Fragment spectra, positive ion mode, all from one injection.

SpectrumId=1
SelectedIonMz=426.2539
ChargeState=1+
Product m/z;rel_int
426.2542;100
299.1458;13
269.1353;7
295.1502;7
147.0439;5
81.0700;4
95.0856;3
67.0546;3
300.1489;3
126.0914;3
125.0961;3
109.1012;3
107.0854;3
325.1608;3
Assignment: Small ions: 126.0914 C7H12NO+, 109.1012 C8H13+, 107.0854 C8H11+, 95.0856 C7H11+, 81.0700 C6H9+, 67.0546 C5H7+. Elutes at 252 s.

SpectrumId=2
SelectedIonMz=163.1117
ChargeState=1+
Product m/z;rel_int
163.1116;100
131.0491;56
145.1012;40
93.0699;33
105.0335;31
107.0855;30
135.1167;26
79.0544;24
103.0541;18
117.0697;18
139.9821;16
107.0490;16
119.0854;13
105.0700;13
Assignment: Ion formula C11H15O+; adduct and structure open. (p = 1.00). Elutes at 253 s.
Peak assignments: 79.0544: C6H7+ (C5H8O lost); 93.0699: C7H9+ (C4H6O lost); 103.0541: C8H7+ (C3H8O lost); 105.0335: C7H5O+ (C4H10 lost); 105.0700: C8H9+ (C3H6O lost); 107.0490: C7H7O+ (C4H8 lost); 107.0855: C8H11+ (C3H4O lost); 117.0697: C9H9+ (C2H6O lost); 119.0854: C9H11+ (C2H4O lost); 135.1167: C10H15+ (CO lost); 145.1012: C11H13+ (H2O lost); 163.1116: C11H15O+ (precursor)

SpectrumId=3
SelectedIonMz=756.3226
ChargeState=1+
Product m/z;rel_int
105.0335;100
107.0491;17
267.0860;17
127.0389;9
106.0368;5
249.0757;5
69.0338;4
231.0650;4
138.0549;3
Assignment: Formula candidates: C39H50NO14+ (score 0.25, explains 95%). Elutes at 254 s.

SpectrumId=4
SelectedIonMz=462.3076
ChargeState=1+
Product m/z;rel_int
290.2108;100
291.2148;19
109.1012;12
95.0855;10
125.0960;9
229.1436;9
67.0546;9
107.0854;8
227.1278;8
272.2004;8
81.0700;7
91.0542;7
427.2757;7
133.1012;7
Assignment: Small ions: 133.1012 C10H13+, 109.1012 C8H13+, 107.0854 C8H11+, 95.0855 C7H11+, 91.0542 C7H7+, 81.0700 C6H9+, 67.0546 C5H7+. Elutes at 255 s.

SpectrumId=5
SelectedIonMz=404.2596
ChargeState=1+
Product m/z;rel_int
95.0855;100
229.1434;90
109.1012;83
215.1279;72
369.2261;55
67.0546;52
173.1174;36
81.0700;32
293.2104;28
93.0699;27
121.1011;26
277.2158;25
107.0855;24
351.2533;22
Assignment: Small ions: 173.1174 C9H17O3+, 121.1011 C9H13+, 109.1012 C8H13+, 107.0855 C8H11+, 95.0855 C7H11+, 93.0699 C7H9+, 81.0700 C6H9+, 67.0546 C5H7+. Elutes at 256 s.

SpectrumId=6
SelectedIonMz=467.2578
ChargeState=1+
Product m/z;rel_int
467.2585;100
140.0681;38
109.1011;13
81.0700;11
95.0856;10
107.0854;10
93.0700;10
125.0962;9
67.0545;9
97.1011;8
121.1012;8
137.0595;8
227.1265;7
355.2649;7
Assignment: Small ions: 125.0962 C8H13O+, 121.1012 C9H13+, 109.1011 C8H13+, 107.0854 C8H11+, 97.1011 C7H13+, 95.0856 C7H11+, 93.0700 C7H9+, 81.0700 C6H9+, 67.0545 C5H7+. Elutes at 256 s.

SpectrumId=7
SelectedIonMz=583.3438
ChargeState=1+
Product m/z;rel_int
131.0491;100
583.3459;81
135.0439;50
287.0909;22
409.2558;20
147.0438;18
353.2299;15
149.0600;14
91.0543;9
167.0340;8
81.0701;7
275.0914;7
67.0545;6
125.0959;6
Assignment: Small ions: 91.0543 C7H7+, 81.0701 C6H9+, 67.0545 C5H7+. Elutes at 257 s.

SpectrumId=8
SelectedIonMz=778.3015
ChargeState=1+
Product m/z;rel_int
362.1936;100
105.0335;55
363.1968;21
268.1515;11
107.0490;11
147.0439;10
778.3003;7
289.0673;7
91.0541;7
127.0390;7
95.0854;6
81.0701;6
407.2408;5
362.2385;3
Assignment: Small ions: 95.0854 C7H11+, 91.0541 C7H7+, 81.0701 C6H9+. Elutes at 257 s.

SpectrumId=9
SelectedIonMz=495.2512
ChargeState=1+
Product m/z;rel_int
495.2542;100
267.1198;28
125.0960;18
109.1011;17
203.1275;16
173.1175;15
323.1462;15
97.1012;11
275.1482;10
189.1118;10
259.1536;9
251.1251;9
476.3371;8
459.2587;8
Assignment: Small ions: 173.1175 C9H17O3+, 109.1011 C8H13+, 97.1012 C7H13+. Elutes at 257 s.

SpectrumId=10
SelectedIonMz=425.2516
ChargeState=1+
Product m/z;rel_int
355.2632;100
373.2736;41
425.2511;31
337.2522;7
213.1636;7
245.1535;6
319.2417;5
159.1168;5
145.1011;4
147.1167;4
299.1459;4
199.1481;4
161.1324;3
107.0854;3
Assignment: Ion formula C21H38NaO7+; adduct and structure open. Another ion of the same compound would help confirm this. Much of the strong signal is not assigned to this ion. Elutes at 257 s.

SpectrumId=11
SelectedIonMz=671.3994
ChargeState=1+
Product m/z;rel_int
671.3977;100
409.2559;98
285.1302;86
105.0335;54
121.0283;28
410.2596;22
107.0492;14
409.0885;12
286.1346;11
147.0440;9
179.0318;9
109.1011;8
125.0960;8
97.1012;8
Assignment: Small ions: 109.1011 C8H13+, 97.1012 C7H13+. Elutes at 257 s.

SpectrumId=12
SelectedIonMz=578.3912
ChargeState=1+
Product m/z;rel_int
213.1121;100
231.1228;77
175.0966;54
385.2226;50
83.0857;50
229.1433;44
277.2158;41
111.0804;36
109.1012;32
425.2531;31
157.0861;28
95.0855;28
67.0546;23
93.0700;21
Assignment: Small ions: 157.0861 C8H13O3+, 109.1012 C8H13+, 95.0855 C7H11+, 93.0700 C7H9+, 83.0857 C6H11+, 67.0546 C5H7+. Elutes at 259 s.

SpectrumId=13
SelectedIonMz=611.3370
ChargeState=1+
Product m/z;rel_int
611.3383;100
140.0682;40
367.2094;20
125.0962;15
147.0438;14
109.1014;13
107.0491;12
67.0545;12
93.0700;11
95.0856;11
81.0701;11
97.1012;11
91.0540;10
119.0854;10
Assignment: Small ions: 125.0962 C8H13O+, 119.0854 C9H11+, 109.1014 C8H13+, 97.1012 C7H13+, 95.0856 C7H11+, 93.0700 C7H9+, 91.0540 C7H7+, 81.0701 C6H9+, 67.0545 C5H7+. Often a marker: 91.0540 (benzyl or tropylium); isomers are possible. Elutes at 259 s.

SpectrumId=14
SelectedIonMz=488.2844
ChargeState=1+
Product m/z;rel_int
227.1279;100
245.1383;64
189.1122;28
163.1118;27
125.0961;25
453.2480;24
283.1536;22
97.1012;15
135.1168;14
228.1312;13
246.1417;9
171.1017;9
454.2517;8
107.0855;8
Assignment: Formula candidates: C24H42NO9+ (score 0.51, explains 88%). If right, neutral C24H38O9, [M+NH4]+. Under C24H42NO9+: fragments: 453.2480 C24H37O8+, 283.1536 C15H23O5+, 245.1383 C12H21O5+, 227.1279 C12H19O4+, 189.1122 C9H17O4+, 171.1017 C9H15O3+, 163.1118 C11H15O+, 135.1168 C10H15+, 125.0961 C8H13O+, 107.0855 C8H11+, 97.1012 C7H13+. Neutral losses: H2O + NH3 to 453.2480. Elutes at 260 s.

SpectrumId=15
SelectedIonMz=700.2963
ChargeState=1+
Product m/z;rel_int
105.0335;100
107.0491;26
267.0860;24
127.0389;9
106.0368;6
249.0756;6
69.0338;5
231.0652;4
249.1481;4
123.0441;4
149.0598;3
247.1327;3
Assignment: Formula candidates: C36H46NO13+ (score 0.24, explains 92%); C24H50N3O20+ (score 0.12, explains 100%). Elutes at 261 s.

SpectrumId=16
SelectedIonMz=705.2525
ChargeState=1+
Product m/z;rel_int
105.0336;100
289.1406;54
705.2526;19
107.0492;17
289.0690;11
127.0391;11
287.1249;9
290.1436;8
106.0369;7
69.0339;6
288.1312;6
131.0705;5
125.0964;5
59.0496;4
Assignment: Tentative composition C36H42NaO13+. Another ion of the same compound would help confirm this. (p = 0.73). Elutes at 261 s.
Peak assignments: 69.0339: C4H5O+; 105.0336: C7H5O+; 107.0492: C7H7O+; 125.0964: C8H13O+; 127.0391: C6H7O3+; 131.0705: C6H11O3+; 287.1249: C15H20NaO4+; 289.1406: C15H22NaO4+; 705.2526: C36H42NaO13+ (precursor)

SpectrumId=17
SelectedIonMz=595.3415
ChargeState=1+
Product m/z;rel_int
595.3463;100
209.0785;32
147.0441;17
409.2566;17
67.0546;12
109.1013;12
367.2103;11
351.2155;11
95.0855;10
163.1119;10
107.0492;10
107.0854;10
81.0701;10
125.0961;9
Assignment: Formula candidates: C30H52NaO10+ (score 0.09, explains 100%). Small ions: 163.1119 C11H15O+, 109.1013 C8H13+, 107.0854 C8H11+, 107.0492 C7H7O+, 95.0855 C7H11+, 81.0701 C6H9+, 67.0546 C5H7+. Elutes at 261 s.

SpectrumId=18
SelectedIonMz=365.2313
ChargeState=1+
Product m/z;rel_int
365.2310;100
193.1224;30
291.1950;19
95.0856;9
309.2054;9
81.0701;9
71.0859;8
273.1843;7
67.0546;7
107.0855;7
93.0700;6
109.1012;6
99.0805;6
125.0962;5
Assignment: Ion formula C21H33O5+; adduct and structure open. A better scan would help confirm this. (p = 0.93). Elutes at 262 s.
Peak assignments: 67.0546: C5H7+; 71.0859: C5H11+; 81.0701: C6H9+; 93.0700: C7H9+; 95.0856: C7H11+; 99.0805: C6H11O+; 107.0855: C8H11+; 109.1012: C8H13+; 125.0962: C8H13O+; 193.1224: C12H17O2+ (C9H16O3 lost); 273.1843: C18H25O2+ (C3H8O3 lost); 291.1950: C18H27O3+ (C3H6O2 lost); 309.2054: C18H29O4+ (C3H4O lost); 365.2310: C21H33O5+ (precursor)

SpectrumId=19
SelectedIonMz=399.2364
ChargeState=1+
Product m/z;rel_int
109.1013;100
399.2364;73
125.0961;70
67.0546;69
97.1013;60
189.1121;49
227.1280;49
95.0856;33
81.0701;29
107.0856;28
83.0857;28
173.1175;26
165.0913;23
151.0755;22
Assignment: Formula candidates: C21H35O7+ (score 0.84, explains 100%). Under C21H35O7+: assigned ions: 227.1280 C12H19O4+, 189.1121 C9H17O4+, 173.1175 C9H17O3+, 165.0913 C10H13O2+, 151.0755 C9H11O2+, 125.0961 C8H13O+, 109.1013 C8H13+, 107.0856 C8H11+, 97.1013 C7H13+, 95.0856 C7H11+, 83.0857 C6H11+, 81.0701 C6H9+, 67.0546 C5H7+. Elutes at 262 s.

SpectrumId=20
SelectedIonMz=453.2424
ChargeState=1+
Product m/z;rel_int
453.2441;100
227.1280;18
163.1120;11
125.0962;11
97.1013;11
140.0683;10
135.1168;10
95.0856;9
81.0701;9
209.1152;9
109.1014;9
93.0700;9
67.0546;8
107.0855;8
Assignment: Small ions: 163.1120 C11H15O+, 135.1168 C10H15+, 125.0962 C8H13O+, 109.1014 C8H13+, 107.0855 C8H11+, 97.1013 C7H13+, 95.0856 C7H11+, 93.0700 C7H9+, 81.0701 C6H9+, 67.0546 C5H7+. Elutes at 262 s.

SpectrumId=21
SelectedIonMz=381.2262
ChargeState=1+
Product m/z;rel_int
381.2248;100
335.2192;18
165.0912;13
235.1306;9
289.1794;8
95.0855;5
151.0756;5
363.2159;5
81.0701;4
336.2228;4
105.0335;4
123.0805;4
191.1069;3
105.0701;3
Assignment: Formula candidates: C19H34NaO6+ (score 0.20, explains 95%). Neutral losses: H2O to 363.2159. Small ions: 105.0701 C8H9+, 95.0855 C7H11+, 81.0701 C6H9+. Elutes at 263 s.

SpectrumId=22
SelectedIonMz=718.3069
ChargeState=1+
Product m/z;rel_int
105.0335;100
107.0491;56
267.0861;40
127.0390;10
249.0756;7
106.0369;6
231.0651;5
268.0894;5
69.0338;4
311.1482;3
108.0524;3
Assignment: Likely formula C36H44O14 ([M+NH4]+, ion C36H48NO14+). Another ion of the same compound would help confirm this. (p = 0.72). Elutes at 265 s.
Peak assignments: 69.0338: C4H5O+; 105.0335: C7H5O+; 107.0491: C7H7O+; 127.0390: C6H7O3+; 231.0651: C13H11O4+; 249.0756: C13H13O5+; 267.0861: C13H15O6+

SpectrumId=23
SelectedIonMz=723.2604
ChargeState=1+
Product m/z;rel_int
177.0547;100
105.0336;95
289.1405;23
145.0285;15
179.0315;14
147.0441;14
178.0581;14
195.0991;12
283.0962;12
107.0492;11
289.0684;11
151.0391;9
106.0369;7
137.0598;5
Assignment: Likely formula C36H44O14 ([M+Na]+, ion C36H44NaO14+). (p = 0.77). Elutes at 266 s.
Peak assignments: 105.0336: C7H5O+; 107.0492: C7H7O+; 137.0598: C8H9O2+; 145.0285: C9H5O2+; 147.0441: C9H7O2+; 151.0391: C8H7O3+; 177.0547: C10H9O3+; 179.0315: C7H8NaO4+; 195.0991: C9H16NaO3+; 283.0962: C17H15O4+; 289.0684: C13H14NaO6+; 289.1405: C15H22NaO4+

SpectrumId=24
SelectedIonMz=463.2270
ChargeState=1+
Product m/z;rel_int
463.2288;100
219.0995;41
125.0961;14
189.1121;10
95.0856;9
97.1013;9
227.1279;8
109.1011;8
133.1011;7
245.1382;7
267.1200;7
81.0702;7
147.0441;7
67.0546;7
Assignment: Small ions: 133.1011 C10H13+, 109.1011 C8H13+, 97.1013 C7H13+, 95.0856 C7H11+, 81.0702 C6H9+, 67.0546 C5H7+. Elutes at 266 s.

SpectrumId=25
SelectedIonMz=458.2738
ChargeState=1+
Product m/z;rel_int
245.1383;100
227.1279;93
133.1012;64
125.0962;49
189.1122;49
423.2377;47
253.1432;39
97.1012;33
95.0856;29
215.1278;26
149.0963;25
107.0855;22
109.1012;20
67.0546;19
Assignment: Formula candidates: C23H40NO8+ (score 0.65, explains 97%). If right, neutral C23H36O8, [M+NH4]+. Under C23H40NO8+: fragment formulas: 423.2377 C23H35O7+, 253.1432 C14H21O4+, 245.1383 C12H21O5+, 227.1279 C12H19O4+, 215.1278 C11H19O4+, 189.1122 C9H17O4+, 149.0963 C10H13O+, 133.1012 C10H13+, 125.0962 C8H13O+, 109.1012 C8H13+, 107.0855 C8H11+, 97.1012 C7H13+, 95.0856 C7H11+, 67.0546 C5H7+. Neutral losses: H2O + NH3 to 423.2377. Elutes at 266 s.

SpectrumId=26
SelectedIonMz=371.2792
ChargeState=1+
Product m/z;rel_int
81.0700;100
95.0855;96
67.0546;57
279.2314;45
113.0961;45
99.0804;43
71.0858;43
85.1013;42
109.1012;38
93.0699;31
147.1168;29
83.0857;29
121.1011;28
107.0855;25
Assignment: Likely formula C21H38O5 ([M+H]+, ion C21H39O5+). (p = 0.72). Elutes at 267 s.
Peak assignments: 67.0546: C5H7+; 71.0858: C5H11+; 81.0700: C6H9+; 83.0857: C6H11+; 85.1013: C6H13+; 93.0699: C7H9+; 95.0855: C7H11+; 99.0804: C6H11O+; 107.0855: C8H11+; 109.1012: C8H13+; 113.0961: C7H13O+; 121.1011: C9H13+; 147.1168: C11H15+; 279.2314: C18H31O2+ (C3H8O3 lost)

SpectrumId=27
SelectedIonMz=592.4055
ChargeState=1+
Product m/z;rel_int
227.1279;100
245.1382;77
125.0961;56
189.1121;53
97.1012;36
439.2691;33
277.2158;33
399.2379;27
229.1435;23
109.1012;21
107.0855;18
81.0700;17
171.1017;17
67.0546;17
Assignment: Small ions: 171.1017 C9H15O3+, 109.1012 C8H13+, 107.0855 C8H11+, 97.1012 C7H13+, 81.0700 C6H9+, 67.0546 C5H7+. Elutes at 267 s.

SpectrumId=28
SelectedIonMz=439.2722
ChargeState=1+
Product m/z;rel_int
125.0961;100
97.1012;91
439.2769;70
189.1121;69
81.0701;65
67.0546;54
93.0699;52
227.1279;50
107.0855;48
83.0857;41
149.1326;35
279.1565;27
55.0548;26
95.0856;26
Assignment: Formula candidates: C21H43O7S+ (score 0.75, explains 92%). If right, neutral C21H42O7S, [M+H]+. Under C21H43O7S+: fragment formulas: 227.1279 C12H19O4+, 189.1121 C9H17O4+, 149.1326 C11H17+, 125.0961 C8H13O+, 107.0855 C8H11+, 97.1012 C7H13+, 95.0856 C7H11+, 93.0699 C7H9+, 83.0857 C6H11+, 81.0701 C6H9+, 67.0546 C5H7+, 55.0548 C4H7+. Elutes at 268 s.

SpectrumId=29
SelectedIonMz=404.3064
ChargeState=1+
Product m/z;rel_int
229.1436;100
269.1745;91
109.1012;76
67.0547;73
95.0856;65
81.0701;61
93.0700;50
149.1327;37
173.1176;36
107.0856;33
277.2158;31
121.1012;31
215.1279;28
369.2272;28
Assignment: Small ions: 173.1176 C9H17O3+, 149.1327 C11H17+, 121.1012 C9H13+, 109.1012 C8H13+, 107.0856 C8H11+, 95.0856 C7H11+, 93.0700 C7H9+, 81.0701 C6H9+, 67.0547 C5H7+. Elutes at 269 s.

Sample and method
Organism: Mus musculus
Acquired on: Q Exactive
Study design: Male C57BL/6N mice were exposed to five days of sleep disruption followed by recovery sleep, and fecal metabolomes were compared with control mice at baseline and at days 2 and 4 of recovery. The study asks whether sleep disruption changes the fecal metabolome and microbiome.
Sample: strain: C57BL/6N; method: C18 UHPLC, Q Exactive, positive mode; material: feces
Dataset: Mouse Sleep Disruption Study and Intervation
